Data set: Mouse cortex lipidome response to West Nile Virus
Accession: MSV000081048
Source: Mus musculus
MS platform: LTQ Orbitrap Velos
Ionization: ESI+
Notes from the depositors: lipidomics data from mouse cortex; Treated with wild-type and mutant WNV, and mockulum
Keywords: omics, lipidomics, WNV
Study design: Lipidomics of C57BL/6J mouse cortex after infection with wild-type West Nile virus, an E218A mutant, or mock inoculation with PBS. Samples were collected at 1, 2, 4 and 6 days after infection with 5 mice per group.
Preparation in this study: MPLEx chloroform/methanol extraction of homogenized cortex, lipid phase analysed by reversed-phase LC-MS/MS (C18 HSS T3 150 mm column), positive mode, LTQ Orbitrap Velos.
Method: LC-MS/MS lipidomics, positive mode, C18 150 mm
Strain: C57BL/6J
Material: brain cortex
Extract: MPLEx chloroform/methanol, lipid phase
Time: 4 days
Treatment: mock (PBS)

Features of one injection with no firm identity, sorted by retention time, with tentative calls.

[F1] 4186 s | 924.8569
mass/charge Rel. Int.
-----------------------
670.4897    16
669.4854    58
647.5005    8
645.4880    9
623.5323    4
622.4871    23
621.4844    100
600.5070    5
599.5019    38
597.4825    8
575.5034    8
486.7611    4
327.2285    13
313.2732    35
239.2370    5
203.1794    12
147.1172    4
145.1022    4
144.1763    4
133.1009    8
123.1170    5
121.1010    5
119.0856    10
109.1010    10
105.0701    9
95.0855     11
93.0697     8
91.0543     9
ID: Fragments with one fitting formula: 133.1009 C10H13+, 123.1170 C9H15+, 119.0856 C9H11+, 109.1010 C8H13+, 105.0701 C8H9+, 95.0855 C7H11+, 93.0697 C7H9+, 91.0543 C7H7+. No confident formula. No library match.

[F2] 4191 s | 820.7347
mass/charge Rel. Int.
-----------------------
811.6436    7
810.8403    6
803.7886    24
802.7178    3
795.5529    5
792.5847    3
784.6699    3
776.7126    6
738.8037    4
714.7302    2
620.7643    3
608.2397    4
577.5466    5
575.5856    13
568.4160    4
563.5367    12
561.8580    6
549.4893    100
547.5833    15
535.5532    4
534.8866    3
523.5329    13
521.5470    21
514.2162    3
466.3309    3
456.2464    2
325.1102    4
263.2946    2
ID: Ion formula probably C51H98NO6+.
Assigned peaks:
  776.7126: C49H94NO5+ (loss of C2H4O)
  563.5367: C37H71O3+
  549.4893: C35H65O4+
  547.5833: C38H75O+

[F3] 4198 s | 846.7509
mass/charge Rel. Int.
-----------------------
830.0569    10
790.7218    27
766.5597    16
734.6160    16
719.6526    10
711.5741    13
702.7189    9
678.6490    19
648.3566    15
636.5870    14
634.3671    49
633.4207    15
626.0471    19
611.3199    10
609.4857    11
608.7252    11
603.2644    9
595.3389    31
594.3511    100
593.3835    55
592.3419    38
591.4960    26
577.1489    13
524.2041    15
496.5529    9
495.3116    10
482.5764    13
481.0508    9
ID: Ion formula probably C53H100NO6+.

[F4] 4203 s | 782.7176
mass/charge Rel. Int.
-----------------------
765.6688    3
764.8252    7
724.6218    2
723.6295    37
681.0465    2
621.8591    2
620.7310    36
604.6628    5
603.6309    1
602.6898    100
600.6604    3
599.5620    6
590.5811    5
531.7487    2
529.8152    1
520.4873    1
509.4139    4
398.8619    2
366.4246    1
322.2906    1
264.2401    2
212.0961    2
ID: Composition C48H96NO6+; not identified further. This scan alone may not settle the call.

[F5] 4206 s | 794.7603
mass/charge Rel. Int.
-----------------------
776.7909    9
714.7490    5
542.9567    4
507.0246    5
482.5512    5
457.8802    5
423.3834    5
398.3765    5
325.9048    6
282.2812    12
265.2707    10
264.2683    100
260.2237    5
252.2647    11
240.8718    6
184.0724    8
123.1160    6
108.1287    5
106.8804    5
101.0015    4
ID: Ion formula probably C50H100NO5+. This scan alone may not settle the call.
Assigned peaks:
  714.7490: C49H96NO+ (loss of CH4O4)
  423.3834: C27H51O3+
  398.3765: C28H48N+
  264.2683: C18H34N+
  123.1160: C9H15+

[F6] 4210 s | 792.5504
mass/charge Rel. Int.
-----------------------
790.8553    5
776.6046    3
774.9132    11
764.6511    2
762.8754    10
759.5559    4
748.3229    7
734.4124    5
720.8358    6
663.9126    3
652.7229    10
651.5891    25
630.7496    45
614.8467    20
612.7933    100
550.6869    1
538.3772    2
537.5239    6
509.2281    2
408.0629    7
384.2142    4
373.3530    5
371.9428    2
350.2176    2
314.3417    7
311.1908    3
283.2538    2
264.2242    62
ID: Ion formula probably C45H79NO8P+. Some main peaks are unassigned, so the spectrum may be mixed.

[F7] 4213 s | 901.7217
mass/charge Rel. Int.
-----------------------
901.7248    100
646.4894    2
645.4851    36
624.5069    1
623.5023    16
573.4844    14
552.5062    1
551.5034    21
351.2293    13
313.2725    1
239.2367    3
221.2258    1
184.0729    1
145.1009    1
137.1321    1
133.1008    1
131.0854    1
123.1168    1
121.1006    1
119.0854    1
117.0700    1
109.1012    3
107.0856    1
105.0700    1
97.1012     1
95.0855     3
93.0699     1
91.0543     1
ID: Ion formula probably C57H98NaO6+.
Assigned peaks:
  901.7248: C57H98NaO6+ (precursor)
  645.4851: C41H66NaO4+
  551.5034: C35H67O4+
  351.2293: C22H32NaO2+
  239.2367: C16H31O+
  109.1012: C8H13+
  95.0855: C7H11+

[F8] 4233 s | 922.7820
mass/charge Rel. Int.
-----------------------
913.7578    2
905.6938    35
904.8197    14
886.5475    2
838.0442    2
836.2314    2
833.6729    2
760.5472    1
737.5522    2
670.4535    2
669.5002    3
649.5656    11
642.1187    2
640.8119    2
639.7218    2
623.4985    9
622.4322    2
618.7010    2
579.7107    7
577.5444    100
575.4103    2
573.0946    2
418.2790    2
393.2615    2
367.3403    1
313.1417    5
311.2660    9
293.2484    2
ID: Ion formula probably C59H104NO6+. Likely class: Glycerolipids.
Assigned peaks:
  649.5656: C40H75NO5+•
  313.1417: C19H21O4+

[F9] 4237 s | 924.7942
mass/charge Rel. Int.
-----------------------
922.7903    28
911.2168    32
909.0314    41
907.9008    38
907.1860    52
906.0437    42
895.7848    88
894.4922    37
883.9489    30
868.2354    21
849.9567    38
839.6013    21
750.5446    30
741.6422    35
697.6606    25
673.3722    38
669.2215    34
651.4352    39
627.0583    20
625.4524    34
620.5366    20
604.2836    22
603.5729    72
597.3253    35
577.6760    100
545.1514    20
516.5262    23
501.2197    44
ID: Composition C59H106NO6+; not identified further. This scan alone may not settle the call.

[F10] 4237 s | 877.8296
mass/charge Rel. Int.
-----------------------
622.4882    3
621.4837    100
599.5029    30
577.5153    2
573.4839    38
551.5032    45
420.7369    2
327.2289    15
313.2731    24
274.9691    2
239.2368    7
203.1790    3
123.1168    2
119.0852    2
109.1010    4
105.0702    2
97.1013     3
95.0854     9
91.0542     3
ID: Ion formula probably C55H109N2O5+. This ion alone may not settle the call.

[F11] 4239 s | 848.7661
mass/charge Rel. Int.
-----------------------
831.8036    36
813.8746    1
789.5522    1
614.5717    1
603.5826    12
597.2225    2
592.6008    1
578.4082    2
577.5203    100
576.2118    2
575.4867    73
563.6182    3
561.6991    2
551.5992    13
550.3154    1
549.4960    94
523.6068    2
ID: Ion formula probably C53H102NO6+.

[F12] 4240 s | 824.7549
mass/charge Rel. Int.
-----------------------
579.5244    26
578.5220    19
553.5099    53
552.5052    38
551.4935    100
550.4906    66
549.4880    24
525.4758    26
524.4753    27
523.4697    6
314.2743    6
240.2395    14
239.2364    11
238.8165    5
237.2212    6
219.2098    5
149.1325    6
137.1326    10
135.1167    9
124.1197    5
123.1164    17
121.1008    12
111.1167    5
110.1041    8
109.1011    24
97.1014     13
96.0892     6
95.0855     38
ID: Fragments with one fitting formula: 149.1325 C11H17+, 137.1326 C10H17+, 135.1167 C10H15+, 123.1164 C9H15+, 121.1008 C9H13+, 109.1011 C8H13+, 97.1014 C7H13+, 95.0855 C7H11+. No confident formula. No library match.

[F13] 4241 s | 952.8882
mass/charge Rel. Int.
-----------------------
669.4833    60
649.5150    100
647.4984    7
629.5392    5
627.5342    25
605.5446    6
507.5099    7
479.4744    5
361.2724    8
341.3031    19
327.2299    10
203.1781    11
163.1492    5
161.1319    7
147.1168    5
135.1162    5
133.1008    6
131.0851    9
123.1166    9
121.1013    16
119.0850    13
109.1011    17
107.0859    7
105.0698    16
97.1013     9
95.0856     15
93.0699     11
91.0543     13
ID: Fragments with one fitting formula: 161.1319 C12H17+, 147.1168 C11H15+, 135.1162 C10H15+, 133.1008 C10H13+, 131.0851 C10H11+, 123.1166 C9H15+, 121.1013 C9H13+, 119.0850 C9H11+, 109.1011 C8H13+, 107.0859 C8H11+, 105.0698 C8H9+, 97.1013 C7H13+, 95.0856 C7H11+, 93.0699 C7H9+, 91.0543 C7H7+. No confident formula. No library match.

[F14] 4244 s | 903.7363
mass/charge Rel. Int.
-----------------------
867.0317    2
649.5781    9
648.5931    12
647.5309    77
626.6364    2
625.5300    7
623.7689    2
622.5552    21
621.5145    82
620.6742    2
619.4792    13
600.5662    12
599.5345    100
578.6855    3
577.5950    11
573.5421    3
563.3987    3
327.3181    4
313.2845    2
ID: Composition C57H100NaO6+; not identified further. This scan alone may not settle the call.

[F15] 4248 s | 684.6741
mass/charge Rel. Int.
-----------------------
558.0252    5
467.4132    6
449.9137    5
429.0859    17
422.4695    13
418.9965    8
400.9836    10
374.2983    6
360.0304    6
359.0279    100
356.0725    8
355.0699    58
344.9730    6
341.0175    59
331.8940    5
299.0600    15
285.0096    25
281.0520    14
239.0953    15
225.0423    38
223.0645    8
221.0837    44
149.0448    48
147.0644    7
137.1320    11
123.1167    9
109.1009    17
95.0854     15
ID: Fragments with one fitting formula: 137.1320 C10H17+, 123.1167 C9H15+, 109.1009 C8H13+, 95.0854 C7H11+. No confident formula. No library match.

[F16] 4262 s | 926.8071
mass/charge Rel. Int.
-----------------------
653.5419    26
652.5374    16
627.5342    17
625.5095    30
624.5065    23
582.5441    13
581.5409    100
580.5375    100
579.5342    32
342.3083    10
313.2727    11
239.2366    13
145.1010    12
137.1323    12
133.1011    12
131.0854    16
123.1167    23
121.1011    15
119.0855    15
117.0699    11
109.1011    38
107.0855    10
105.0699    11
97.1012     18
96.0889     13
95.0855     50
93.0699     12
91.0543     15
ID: Ion formula probably C59H106NO6+. The selected precursor is its M+2 isotope peak.

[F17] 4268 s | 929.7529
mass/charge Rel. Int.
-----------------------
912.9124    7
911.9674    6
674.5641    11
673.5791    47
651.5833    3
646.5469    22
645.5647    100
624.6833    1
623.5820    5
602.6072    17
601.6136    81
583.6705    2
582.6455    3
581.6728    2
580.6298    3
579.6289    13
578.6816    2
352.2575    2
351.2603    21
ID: Composition C59H102NaO6+; not identified further. This scan alone may not settle the call.

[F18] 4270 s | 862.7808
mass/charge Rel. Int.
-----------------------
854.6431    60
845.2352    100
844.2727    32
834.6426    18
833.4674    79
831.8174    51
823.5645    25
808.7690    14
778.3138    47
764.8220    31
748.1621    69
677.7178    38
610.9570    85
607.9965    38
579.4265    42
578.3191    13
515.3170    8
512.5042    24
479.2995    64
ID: Ion formula probably C54H104NO6+. This scan alone may not settle the call.

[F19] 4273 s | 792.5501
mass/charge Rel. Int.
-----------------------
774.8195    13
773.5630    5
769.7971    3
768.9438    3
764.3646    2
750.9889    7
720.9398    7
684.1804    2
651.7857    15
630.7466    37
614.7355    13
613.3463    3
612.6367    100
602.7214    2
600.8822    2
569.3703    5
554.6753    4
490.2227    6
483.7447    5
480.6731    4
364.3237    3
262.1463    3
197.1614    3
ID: Composition C45H79NO8P+; not identified further. This scan alone may not settle the call. Some main peaks are unassigned, so the spectrum may be mixed.
